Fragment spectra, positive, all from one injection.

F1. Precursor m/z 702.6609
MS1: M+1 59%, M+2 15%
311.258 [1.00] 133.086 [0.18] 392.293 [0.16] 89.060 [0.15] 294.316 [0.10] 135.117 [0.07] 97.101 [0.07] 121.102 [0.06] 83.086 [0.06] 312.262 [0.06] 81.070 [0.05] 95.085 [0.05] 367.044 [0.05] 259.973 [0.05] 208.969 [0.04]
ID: Low-mass fragments fit 135.117 C10H15+, 97.101 C7H13+, 95.085 C7H11+, 89.060 C4H9O2+, 81.070 C6H9+. Commonly read as 89.060 (polyethylene glycol unit), though other structures fit. No formula scored well. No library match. Retention 15.2 min. Energy setting: 30.

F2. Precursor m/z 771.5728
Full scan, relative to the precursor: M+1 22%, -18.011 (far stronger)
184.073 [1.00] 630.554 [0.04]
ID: The ion is C43H81NO8P+. Likely class: Glycerophospholipids. What was isolated is the M+1 isotope of that ion. Confidence 0.98. Retention 15.2 min. Energy setting: 30.

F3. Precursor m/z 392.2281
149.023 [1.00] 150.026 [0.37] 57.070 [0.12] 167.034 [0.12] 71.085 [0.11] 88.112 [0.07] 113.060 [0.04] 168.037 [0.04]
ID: Ion formula probably C18H34NO8+. This spectrum alone may not be enough to confirm it. Confidence 0.72. The spectrum may be mixed. Retention 15.2 min. Energy setting: 30.
Peak assignments: 57.070 = C4H9+; 71.085 = C5H11+; 149.023 = C8H5O3+; 167.034 = C8H7O4+

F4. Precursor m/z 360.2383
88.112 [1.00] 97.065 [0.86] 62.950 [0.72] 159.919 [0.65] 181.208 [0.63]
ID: Ion formula probably C18H34NO6+. Another ion of the same compound would help confirm this. Some main peaks are unassigned, so the spectrum may be mixed. The spectrum may be mixed. Retention 15.2 min. Energy setting: 30.

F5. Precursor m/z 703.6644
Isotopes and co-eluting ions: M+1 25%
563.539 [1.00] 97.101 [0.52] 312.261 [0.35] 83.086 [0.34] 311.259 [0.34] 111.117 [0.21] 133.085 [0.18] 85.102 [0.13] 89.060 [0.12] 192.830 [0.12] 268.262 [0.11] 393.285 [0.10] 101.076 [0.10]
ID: Low-mass fragments fit 133.085 C6H13O3+, 111.117 C8H15+, 97.101 C7H13+, 89.060 C4H9O2+. Commonly read as 133.085 (polyethylene glycol unit), though other structures fit. No formula scored well. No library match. Retention 15.2 min. Energy setting: 30.

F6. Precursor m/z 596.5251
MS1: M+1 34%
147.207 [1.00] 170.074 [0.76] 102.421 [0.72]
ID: Ion formula probably C36H70NO5+. A better scan would help confirm this. Some main peaks are unassigned, so the spectrum may be mixed. Retention 15.2 min. Energy setting: 30.

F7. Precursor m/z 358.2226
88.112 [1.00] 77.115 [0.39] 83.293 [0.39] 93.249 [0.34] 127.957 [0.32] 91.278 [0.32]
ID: Ion formula probably C18H32NO6+. A better scan would help confirm this. Some main peaks are unassigned, so the spectrum may be mixed. The spectrum may be mixed. Retention 15.2 min. Energy setting: 30.

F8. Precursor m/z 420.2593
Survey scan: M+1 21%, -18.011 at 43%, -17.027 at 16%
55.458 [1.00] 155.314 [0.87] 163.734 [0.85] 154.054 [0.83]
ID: Ion formula probably C20H38NO8+. A better scan would help confirm this. Some main peaks are unassigned, so the spectrum may be mixed. Retention 15.2 min. Energy setting: 30.

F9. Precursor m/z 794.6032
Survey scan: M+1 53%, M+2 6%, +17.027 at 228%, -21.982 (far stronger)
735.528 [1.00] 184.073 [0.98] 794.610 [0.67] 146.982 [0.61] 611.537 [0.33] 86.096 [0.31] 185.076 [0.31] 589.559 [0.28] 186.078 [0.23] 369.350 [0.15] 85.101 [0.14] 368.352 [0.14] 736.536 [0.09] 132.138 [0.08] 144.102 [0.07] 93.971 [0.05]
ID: Mass differences fit C3H9N to 735.528. Low-mass fragments fit 132.138 C7H18NO+, 86.096 C5H12N+, 85.101 C6H13+. No formula scored well. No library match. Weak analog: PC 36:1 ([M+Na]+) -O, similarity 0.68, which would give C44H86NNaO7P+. Retention 15.2 min. Energy setting: 30.

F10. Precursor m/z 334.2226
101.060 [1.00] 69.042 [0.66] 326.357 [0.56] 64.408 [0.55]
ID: Ion formula probably C16H32NO6+. A better scan would help confirm this. The spectrum may be mixed. Retention 15.2 min. Energy setting: 30.

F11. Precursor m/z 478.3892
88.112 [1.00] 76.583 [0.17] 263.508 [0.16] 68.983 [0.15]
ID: The ion is C29H52NO4+. A better scan would help confirm this. Confidence 0.95. The spectrum may be mixed. Retention 15.2 min. Energy setting: 30.
Peak assignments: 88.112 = C5H14N+

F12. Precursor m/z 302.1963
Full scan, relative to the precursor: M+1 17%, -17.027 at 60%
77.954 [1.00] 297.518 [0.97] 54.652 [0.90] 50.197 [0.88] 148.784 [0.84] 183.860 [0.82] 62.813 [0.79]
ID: Ion formula probably C15H28NO5+. A better scan would help confirm this. Some main peaks are unassigned, so the spectrum may be mixed. Retention 15.2 min. Energy setting: 30.

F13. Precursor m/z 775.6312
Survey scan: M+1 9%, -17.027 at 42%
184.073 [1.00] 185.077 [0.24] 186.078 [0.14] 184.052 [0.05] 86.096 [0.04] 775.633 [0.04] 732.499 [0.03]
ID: Probably SM 38:1;O3, C43H88N2O7P, as [M]+. Confidence 0.83. Retention 15.2 min. Energy setting: 30.
Peak assignments: 86.096 = C5H12N+; 184.073 = C5H15NO4P+; 775.633 = precursor

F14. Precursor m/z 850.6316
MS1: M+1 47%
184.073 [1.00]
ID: Ion C49H89NO8P+, likely [M+H]+ of C49H88NO8P; structure open. Confidence 0.80. Retention 15.2 min. Energy setting: 30.
Peak assignments: 184.073 = C5H15NO4P+

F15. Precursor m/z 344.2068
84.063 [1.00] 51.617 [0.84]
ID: Ion formula probably C17H30NO6+. Another ion of the same compound would help confirm this. Some main peaks are unassigned, so the spectrum may be mixed. The spectrum may be mixed. Retention 15.2 min. Energy setting: 30.

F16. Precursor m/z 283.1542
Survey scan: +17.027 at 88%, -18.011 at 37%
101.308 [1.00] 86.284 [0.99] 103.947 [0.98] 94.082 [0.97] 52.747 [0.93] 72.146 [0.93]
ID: Ion formula probably C15H23O5+. Another ion of the same compound would help confirm this. Some main peaks are unassigned, so the spectrum may be mixed. Retention 15.2 min. Energy setting: 30.

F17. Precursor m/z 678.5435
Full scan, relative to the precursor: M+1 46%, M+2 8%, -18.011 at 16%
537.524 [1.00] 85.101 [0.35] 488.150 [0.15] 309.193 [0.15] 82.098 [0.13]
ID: Probably PE O-32:0, C37H76NO7P, as [M+H]+. Confidence 0.72. Retention 15.3 min. Energy setting: 30.
Peak assignments: 85.101 = C6H13+; 309.193 = C17H27NO4+•; 537.524 = C35H69O3+

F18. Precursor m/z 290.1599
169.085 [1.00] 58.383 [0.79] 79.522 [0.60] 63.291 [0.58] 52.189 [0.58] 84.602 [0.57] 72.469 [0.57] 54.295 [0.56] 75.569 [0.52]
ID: The ion is C13H24NO6+. A better scan would help confirm this. Some main peaks are unassigned, so the spectrum may be mixed. The spectrum may be mixed. Retention 15.3 min. Energy setting: 30.

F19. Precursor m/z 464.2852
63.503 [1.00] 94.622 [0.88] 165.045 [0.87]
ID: Ion formula probably C22H42NO9+. Another ion of the same compound would help confirm this. Some main peaks are unassigned, so the spectrum may be mixed. The spectrum may be mixed. Retention 15.3 min. Energy setting: 30.

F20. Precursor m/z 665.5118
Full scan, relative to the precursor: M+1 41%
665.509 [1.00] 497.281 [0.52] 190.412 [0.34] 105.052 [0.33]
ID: The ion is C41H70NaO5+. Another ion of the same compound would help confirm this. Retention 15.3 min. Energy setting: 30.

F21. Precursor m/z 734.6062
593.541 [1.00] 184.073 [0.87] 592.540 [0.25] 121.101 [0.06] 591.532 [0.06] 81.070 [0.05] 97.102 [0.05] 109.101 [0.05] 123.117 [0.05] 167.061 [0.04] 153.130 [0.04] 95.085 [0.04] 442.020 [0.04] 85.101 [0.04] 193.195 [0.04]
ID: A weak lead: PE O-36:0, C41H84NO7P, [M+H]+. Confidence 0.68. The spectrum may be mixed. Retention 15.3 min. Energy setting: 30.
Peak assignments: 81.070 = C6H9+; 95.085 = C7H11+; 97.102 = C7H13+; 109.101 = C8H13+; 121.101 = C9H13+; 123.117 = C9H15+; 184.073 = C5H15NO4P+; 591.532 = C38H71O4+

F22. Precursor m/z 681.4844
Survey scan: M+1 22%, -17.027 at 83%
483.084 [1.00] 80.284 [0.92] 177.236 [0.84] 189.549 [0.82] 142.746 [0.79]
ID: The ion is C41H70KO5+. Another ion of the same compound would help confirm this. Some main peaks are unassigned, so the spectrum may be mixed. Retention 15.3 min. Energy setting: 30.

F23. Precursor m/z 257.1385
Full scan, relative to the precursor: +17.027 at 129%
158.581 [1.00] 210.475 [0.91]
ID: Ion formula probably C13H21O5+. Another ion of the same compound would help confirm this. Retention 15.3 min. Energy setting: 30.

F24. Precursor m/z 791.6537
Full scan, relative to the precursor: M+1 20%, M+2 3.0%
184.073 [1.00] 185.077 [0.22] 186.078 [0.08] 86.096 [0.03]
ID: A weak lead: PC O-36:2, C44H86NO7P, [M+NH4]+. What was isolated is the M+2 isotope of that ion. Confidence 0.62. Retention 15.3 min. Energy setting: 30.

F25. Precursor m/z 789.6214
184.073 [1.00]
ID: Probably PC 36:1, C44H86NO8P, as [M+H]+. What was isolated is the M+1 isotope of that ion. Confidence 0.88. The spectrum may be mixed. Retention 15.3 min. Energy setting: 30.

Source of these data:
Species: Caenorhabditis elegans
MS platform: Thermo Orbitrap ID-X Tribrid
Study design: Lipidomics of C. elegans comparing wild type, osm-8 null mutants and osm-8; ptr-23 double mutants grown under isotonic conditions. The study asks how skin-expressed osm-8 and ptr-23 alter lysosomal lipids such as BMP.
Time: day 1 adult
Genotype: wild type
Method: positive mode lipidomics, C18
Material: whole worms (day 1 adults)
Medium: NGM plates with OP50, 51 mM NaCl
Project: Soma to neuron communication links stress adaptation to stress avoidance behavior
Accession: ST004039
